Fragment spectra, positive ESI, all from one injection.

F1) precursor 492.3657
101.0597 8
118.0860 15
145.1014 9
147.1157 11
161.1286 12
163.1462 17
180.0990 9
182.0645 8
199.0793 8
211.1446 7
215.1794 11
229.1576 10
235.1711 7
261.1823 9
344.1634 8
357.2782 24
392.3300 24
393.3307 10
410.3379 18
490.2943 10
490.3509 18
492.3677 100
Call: Best ion formula, uncertain: C29H50NO5+. Retention 373 s.
Structure candidates for C29H49NO5 [M+H]+, most likely first: CCOC(=O)CCNC(=O)CCC(C)C1CCC2C3C(O)CC4CC(O)CCC4(C)C3CCC12C, p=0.04; COC(=O)C(C)CNC(=O)CCC(C)C1CCC2C3C(O)CC4CC(O)CCC4(C)C3CCC12C, p=0.04; CCC(NC(=O)CCC(C)C1CCC2C3C(O)CC4CC(O)CCC4(C)C3CCC12C)C(=O)OC, p=0.03; something else, p=0.89

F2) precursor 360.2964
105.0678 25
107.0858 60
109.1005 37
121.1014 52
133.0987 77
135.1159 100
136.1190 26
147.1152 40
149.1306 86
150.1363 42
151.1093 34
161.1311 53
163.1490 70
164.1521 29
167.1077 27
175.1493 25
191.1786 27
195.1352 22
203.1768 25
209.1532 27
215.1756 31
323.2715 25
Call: Best ion formula, uncertain: C24H39O2+. What was isolated is the M+1 isotope of that ion. Retention 484 s.

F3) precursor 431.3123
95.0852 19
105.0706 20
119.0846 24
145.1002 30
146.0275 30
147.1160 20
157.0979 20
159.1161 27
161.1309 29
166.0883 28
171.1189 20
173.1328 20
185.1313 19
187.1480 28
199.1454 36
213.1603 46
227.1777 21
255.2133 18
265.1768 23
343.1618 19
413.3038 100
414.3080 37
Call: Assigned ions: 413.3038 C27H41O3+, 145.1002 C11H13+. Best ion formula, uncertain: C27H43O4+. Retention 375 s.

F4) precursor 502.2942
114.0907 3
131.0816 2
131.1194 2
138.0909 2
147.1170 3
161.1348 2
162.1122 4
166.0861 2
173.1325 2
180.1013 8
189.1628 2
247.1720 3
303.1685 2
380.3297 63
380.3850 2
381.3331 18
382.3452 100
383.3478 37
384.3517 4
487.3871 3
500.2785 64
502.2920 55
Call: Best ion formula, uncertain: C27H45NNaO4S+. This ion alone may not settle the call. Retention 361 s.

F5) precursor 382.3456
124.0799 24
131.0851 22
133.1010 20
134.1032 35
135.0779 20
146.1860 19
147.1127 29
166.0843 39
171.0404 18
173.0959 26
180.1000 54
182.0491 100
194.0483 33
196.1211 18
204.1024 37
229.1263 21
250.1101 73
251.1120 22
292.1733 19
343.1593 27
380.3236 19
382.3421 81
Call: Fragments with one fitting formula: 133.1010 C10H13+, 131.0851 C10H11+. Formula: undetermined. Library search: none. Retention 361 s.

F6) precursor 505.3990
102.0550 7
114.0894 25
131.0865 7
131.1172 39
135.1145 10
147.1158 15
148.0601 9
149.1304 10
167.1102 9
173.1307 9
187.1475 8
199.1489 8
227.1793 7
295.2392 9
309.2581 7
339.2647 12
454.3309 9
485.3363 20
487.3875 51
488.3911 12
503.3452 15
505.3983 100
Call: Losses from the precursor: H2O to 487.3875. Ion formula C30H53N2O4+; adduct and structure open. A better scan would help confirm this. Retention 402 s.

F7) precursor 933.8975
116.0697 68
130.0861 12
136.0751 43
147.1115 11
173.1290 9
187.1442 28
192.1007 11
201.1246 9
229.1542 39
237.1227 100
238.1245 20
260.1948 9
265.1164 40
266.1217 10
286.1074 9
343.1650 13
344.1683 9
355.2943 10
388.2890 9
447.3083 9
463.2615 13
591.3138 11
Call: Fragments with one fitting formula: 147.1115 C6H15N2O2+, 130.0861 C6H12NO2+, 116.0697 C5H10NO2+. Formula: undetermined. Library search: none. Retention 403 s.

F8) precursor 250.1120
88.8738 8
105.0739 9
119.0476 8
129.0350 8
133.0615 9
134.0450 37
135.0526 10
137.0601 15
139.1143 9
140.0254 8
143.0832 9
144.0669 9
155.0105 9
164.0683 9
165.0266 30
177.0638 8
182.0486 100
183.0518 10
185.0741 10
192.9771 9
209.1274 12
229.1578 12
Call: Losses from the precursor: C5H8 to 182.0486. Ion C11H16N5S+, likely [M+H]+ of C11H15N5S; structure open. Class: Imidazopyrimidines. A better scan would help confirm this. Retention 346 s.
Structure candidates for C11H15N5S [M+H]+, most likely first: N-(3-methylbut-2-enyl)-2-methylsulfanyl-7H-purin-6-amine, CSc1nc(NCC=C(C)C)c2[nH]cnc2n1, p=0.28; something else, p=0.72

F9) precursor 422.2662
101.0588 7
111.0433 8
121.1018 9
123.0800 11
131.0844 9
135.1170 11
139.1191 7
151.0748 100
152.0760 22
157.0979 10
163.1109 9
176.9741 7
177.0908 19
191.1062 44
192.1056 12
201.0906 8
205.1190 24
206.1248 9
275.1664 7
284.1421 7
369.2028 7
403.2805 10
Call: Fragments with one fitting formula: 135.1170 C10H15+, 131.0844 C10H11+. Formula: undetermined. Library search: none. Retention 519 s.

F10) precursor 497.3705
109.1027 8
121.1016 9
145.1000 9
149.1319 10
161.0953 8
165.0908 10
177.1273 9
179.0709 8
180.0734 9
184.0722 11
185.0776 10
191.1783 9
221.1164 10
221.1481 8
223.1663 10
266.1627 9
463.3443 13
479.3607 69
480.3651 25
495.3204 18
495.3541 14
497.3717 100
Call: Losses from the precursor: H2O to 479.3607. Fragments with one fitting formula: 149.1319 C11H17+, 145.1000 C11H13+, 121.1016 C9H13+. Tentative formulas, best first: C24H54N2O6P+, score 0.34. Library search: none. Retention 535 s.

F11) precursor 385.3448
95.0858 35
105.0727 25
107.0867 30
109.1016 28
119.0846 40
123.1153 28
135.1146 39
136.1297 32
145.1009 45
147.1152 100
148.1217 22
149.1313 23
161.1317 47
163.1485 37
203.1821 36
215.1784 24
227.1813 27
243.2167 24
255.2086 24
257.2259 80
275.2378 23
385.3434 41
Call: Assigned ions: 257.2259 C19H29+, 161.1317 C12H17+, 145.1009 C11H13+, 119.0846 C9H11+. Ion formula C27H45O+; adduct and structure open. Some main peaks are unassigned, so the spectrum may be mixed. Retention 585 s.

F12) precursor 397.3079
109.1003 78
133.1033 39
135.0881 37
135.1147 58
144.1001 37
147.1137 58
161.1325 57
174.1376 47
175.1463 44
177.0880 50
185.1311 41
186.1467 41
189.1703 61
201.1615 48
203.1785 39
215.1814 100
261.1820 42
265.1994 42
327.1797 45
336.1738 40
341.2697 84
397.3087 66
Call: Fragments: 203.1785 C15H23+, 185.1311 C14H17+, 175.1463 C13H19+, 161.1325 C12H17+, 109.1003 C8H13+. Best ion formula, uncertain: C27H41O2+. Some main peaks are unassigned, so the spectrum may be mixed. Retention 576 s.

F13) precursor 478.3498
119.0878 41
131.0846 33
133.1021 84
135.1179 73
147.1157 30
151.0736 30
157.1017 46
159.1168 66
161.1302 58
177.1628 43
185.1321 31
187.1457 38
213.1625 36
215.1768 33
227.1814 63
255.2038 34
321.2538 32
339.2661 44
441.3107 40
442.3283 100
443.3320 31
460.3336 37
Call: Losses from the precursor: 2 H2O to 442.3283. Best ion formula, uncertain: C28H48NO5+. A better scan would help confirm this. Retention 454 s.

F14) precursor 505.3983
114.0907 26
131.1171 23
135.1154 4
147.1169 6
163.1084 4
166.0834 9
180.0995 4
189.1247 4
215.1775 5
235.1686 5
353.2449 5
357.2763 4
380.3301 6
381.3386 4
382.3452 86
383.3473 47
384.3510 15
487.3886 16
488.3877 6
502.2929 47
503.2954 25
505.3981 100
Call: Losses from the precursor: H2O to 487.3886. Peaks explained: 487.3886 C30H51N2O3+, 382.3452 C27H44N+, 131.1171 C6H15N2O+, 114.0907 C6H12NO+. Ion C30H53N2O4+, likely [M+H]+ of C30H52N2O4; structure open. Retention 359 s.
Structure candidates for C30H52N2O4 [M+H]+, most likely first: N-epsilon-Lithocholyllysine, CC(CCC(=O)NCCCCC(N)C(=O)O)C1CCC2C3CCC4CC(O)CCC4(C)C3CCC12C, p=0.14; CC(CCC(=O)NCCCCCC(N)=O)C1CCC2C3C(O)CC4CC(O)CCC4(C)C3CCC12C, p=0.12; CC(=O)NCCCCNC(=O)CCC(C)C1CCC2C3CC(O)C4CC(O)CCC4(C)C3CCC12C (in silico), p=0.05; CC(CCC(=O)N1CCN(CCO)CC1)C1CCC2C3CCC4CC(O)CCC4(C)C3CC(O)C12C, p=0.04; CC(=O)NCCCCNC(=O)CCC(C)C1CCC2C3CCC4CC(O)CCC4(C)C3CC(O)C12C (in silico), p=0.04; something else, p=0.61

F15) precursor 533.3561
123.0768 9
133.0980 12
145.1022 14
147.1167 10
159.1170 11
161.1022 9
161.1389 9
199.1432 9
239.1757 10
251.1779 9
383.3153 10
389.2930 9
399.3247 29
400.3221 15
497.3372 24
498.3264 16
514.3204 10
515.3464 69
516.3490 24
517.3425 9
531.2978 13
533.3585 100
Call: Losses from the precursor: H2O to 515.3464. Fragments with one fitting formula: 161.1389 C6H17N4O+, 159.1170 C12H15+, 147.1167 C11H15+. Formula: undetermined. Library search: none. Retention 408 s.

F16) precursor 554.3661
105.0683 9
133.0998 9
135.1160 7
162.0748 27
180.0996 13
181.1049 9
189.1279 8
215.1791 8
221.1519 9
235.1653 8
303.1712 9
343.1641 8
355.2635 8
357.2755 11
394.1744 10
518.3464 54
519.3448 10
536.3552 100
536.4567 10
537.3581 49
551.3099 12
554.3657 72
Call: Losses from the precursor: H2O to 536.3552, 2 H2O to 518.3464. Main product ions: 536.3552 C30H50NO7+, 518.3464 C30H48NO6+. Best ion formula, uncertain: C30H52NO8+. Retention 373 s.

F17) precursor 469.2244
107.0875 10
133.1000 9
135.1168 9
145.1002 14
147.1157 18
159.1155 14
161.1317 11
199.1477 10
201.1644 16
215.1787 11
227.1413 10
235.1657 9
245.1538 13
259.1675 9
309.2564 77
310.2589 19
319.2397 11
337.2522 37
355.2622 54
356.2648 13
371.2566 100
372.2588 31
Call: Fragments with one fitting formula: 161.1317 C12H17+, 159.1155 C12H15+, 147.1157 C11H15+, 145.1002 C11H13+, 133.1000 C10H13+. Formula: undetermined. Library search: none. Retention 393 s.

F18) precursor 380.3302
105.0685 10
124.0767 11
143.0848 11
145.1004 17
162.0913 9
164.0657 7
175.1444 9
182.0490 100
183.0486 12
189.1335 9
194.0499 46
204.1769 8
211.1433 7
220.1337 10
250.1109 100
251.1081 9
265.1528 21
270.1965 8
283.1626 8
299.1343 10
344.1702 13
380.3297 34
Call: Fragments with one fitting formula: 145.1004 C11H13+, 143.0848 C11H11+. Formula: undetermined. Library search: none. Retention 357 s.

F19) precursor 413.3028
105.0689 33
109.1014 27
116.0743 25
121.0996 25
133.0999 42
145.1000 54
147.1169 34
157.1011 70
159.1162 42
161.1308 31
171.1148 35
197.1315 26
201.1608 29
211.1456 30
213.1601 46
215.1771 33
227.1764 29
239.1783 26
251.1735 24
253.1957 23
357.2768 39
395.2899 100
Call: Losses from the precursor: H2O to 395.2899. Main product ions: 159.1162 C12H15+, 157.1011 C12H13+, 145.1000 C11H13+, 133.0999 C10H13+. Ion formula C27H41O3+; adduct and structure open. Retention 497 s.

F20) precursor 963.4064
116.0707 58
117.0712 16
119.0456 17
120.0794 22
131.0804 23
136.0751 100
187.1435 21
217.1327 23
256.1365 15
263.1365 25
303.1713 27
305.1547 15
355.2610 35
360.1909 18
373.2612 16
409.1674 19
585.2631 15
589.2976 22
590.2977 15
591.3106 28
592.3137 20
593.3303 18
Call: Fragments with one fitting formula: 131.0804 C5H11N2O2+, 116.0707 C5H10NO2+. Formula: undetermined. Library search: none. Retention 369 s.

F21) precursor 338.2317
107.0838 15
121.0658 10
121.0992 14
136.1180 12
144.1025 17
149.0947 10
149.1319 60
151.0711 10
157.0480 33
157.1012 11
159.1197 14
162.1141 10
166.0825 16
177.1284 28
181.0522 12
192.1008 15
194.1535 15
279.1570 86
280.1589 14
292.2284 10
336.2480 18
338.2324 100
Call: Losses from the precursor: C3H9N to 279.1570. Best ion formula, uncertain: C19H32NO4+. A better scan would help confirm this. Retention 357 s.

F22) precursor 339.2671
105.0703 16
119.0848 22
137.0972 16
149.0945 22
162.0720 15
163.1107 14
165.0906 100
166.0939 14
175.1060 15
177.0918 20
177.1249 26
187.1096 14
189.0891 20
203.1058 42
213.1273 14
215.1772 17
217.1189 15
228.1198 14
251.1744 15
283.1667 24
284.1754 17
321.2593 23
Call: Fragments with one fitting formula: 119.0848 C9H11+, 105.0703 C8H9+. Formula: undetermined. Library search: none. Retention 424 s.

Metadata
Organisms in the study include: Homo sapiens, Rattus norvegicus
Acquired on: maXis
Preparation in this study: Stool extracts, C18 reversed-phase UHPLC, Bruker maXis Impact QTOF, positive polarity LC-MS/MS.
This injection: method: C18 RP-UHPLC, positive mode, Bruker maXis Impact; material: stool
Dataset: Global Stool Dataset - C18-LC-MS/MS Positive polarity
Tags: Stool
